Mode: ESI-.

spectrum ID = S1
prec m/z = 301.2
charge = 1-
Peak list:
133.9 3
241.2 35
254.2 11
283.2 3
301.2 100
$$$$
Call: Best ion formula, uncertain: C20H29O2-. This scan alone may not settle the call. Elutes at 8.3 min.

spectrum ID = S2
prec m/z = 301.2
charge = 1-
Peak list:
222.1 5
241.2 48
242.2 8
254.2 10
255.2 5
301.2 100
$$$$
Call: Best ion formula, uncertain: C20H29O2-. This scan alone may not settle the call. Elutes at 8.4 min.

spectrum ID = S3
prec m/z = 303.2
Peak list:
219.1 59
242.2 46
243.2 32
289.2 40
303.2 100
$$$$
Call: Ion formula C20H31O2-; adduct and structure open. This scan alone may not settle the call. Elutes at 8.4 min.

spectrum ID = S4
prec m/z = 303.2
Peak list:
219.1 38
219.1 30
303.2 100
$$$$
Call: Ion formula C20H31O2-; adduct and structure open. This scan alone may not settle the call. Elutes at 8.4 min.

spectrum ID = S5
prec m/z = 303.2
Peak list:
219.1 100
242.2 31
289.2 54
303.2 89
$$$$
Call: Ion formula C20H31O2-; adduct and structure open. This scan alone may not settle the call. Elutes at 8.4 min.

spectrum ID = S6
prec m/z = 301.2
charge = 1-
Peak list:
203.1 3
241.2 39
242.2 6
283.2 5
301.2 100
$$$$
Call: Ion formula C20H29O2-; adduct and structure open. This scan alone may not settle the call. Elutes at 8.5 min.

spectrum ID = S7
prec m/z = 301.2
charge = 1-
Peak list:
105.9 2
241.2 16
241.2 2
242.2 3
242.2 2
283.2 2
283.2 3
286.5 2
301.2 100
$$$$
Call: Ion formula C20H29O2-; adduct and structure open. This scan alone may not settle the call. Elutes at 8.6 min.

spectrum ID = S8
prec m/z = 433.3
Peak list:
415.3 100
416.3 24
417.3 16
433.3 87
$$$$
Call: Ion formula C27H45O4-; adduct and structure open. This scan alone may not settle the call. Estimated probability 0.95. Elutes at 8.6 min.

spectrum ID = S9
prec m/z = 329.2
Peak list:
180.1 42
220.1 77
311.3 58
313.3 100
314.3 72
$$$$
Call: Best ion formula, uncertain: C22H33O2-. This scan alone may not settle the call. The spectrum may be mixed. Elutes at 8.7 min.

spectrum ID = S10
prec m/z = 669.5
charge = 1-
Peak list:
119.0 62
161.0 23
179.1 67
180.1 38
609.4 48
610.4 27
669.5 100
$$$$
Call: Best ion formula, uncertain: C37H65O10-. This scan alone may not settle the call. Elutes at 8.8 min.

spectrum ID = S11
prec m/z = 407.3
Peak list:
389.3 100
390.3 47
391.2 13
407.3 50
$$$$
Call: Best ion formula, uncertain: C20H39O8-. This scan alone may not settle the call. Estimated probability 0.82. Elutes at 8.8 min.

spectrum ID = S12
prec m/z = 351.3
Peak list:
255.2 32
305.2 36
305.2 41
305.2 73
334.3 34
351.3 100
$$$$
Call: Ion formula C22H39O3-; adduct and structure open. This scan alone may not settle the call. Elutes at 8.8 min.

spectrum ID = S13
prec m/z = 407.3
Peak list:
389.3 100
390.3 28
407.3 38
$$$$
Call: Best ion formula, uncertain: C20H39O8-. This scan alone may not settle the call. Estimated probability 0.79. Elutes at 8.9 min.

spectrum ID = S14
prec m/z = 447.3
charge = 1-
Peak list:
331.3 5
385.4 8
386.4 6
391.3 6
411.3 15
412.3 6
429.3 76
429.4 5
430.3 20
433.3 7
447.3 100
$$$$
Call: Ion formula C28H47O4-; adduct and structure open. This scan alone may not settle the call. Estimated probability 0.95. Elutes at 8.9 min.
Possible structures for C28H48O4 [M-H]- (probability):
  25% C=C(CCC(C)C1CCC2C3CC(O)C4(O)CC(O)CC(O)C4(C)C3CCC12C)C(C)C
  4% C=C(C)C(C)CCC(C)C1CCC2C3CC(O)C4(O)CC(O)CCC4(C)C3CC(O)C12C
  71% something else

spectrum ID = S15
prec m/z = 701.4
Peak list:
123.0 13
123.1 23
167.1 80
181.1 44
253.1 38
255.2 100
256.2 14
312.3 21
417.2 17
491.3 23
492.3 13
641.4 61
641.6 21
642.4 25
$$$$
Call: Likely formula C34H58O11 ([M+CH3COO]-, ion C36H61O13-). This scan alone may not settle the call. Estimated probability 0.84. Elutes at 8.9 min.

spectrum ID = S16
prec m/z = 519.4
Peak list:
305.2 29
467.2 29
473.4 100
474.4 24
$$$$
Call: Best ion formula, uncertain: C28H55O8-. This scan alone may not settle the call. Estimated probability 0.87. Elutes at 8.9 min.

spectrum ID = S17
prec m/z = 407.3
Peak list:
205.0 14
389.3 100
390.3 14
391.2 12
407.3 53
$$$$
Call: Best ion formula, uncertain: C20H39O8-. This scan alone may not settle the call. Estimated probability 0.79. Elutes at 8.9 min.

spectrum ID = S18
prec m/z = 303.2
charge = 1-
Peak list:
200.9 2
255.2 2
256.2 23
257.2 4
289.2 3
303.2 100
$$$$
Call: Best ion formula, uncertain: C20H31O2-. This scan alone may not settle the call. Elutes at 8.9 min.

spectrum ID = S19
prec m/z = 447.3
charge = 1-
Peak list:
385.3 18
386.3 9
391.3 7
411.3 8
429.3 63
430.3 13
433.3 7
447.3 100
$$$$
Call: Ion formula C28H47O4-; adduct and structure open. This scan alone may not settle the call. Estimated probability 0.95. Elutes at 8.9 min.
Possible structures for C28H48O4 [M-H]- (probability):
  25% C=C(CCC(C)C1CCC2C3CC(O)C4(O)CC(O)CC(O)C4(C)C3CCC12C)C(C)C
  4% C=C(C)C(C)CCC(C)C1CCC2C3CC(O)C4(O)CC(O)CCC4(C)C3CC(O)C12C
  71% something else

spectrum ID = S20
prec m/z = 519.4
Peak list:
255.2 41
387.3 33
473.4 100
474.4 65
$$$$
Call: Ion formula C28H55O8-; adduct and structure open. This scan alone may not settle the call. Elutes at 8.9 min.

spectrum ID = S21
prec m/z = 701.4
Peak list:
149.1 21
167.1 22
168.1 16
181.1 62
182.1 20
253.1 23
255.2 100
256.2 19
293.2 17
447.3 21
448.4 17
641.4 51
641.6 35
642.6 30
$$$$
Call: Ion formula C36H61O13-; adduct and structure open. This scan alone may not settle the call. Elutes at 8.9 min.

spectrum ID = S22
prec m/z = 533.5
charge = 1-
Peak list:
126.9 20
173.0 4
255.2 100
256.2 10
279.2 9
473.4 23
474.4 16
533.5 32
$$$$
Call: Ion formula C32H62NaO4-; adduct and structure open. This ion alone may not settle the call. Estimated probability 0.97. Elutes at 9.0 min.

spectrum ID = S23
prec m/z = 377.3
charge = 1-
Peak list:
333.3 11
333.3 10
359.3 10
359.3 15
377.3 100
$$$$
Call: Ion formula C22H42NaO3-; adduct and structure open. This ion alone may not settle the call. Elutes at 9.0 min.

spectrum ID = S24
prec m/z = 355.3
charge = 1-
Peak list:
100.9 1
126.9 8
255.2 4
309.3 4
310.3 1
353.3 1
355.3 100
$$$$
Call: Ion formula C22H43O3-; adduct and structure open. This scan alone may not settle the call. Elutes at 9.0 min.

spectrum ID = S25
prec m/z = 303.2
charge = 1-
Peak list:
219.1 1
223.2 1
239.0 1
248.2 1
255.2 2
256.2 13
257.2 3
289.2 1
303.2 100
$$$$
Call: Best ion formula, uncertain: C20H31O2-. This scan alone may not settle the call. Elutes at 9.1 min.

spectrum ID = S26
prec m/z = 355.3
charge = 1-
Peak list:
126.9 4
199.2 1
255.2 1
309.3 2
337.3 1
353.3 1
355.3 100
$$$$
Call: Ion formula C22H43O3-; adduct and structure open. This scan alone may not settle the call. Elutes at 9.1 min.

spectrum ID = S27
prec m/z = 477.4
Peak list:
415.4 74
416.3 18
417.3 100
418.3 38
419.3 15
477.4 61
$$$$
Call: Ion formula C29H49O5-; adduct and structure open. This scan alone may not settle the call. Elutes at 9.1 min.

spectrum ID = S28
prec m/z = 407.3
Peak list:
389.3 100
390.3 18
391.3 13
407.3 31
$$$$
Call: Best ion formula, uncertain: C20H39O8-. This scan alone may not settle the call. Estimated probability 0.79. Elutes at 9.1 min.

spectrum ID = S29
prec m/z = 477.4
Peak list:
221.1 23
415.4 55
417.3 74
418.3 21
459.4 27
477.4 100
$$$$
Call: Best ion formula, uncertain: C29H49O5-. This scan alone may not settle the call. Elutes at 9.1 min.

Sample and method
Organism: Asparagopsis taxiformis
MS platform: Bruker timsTOF
Run details: time: Winter; material: gametophyte thalli; sampling year: 2021; sample source: sample; site: Bat galim
Data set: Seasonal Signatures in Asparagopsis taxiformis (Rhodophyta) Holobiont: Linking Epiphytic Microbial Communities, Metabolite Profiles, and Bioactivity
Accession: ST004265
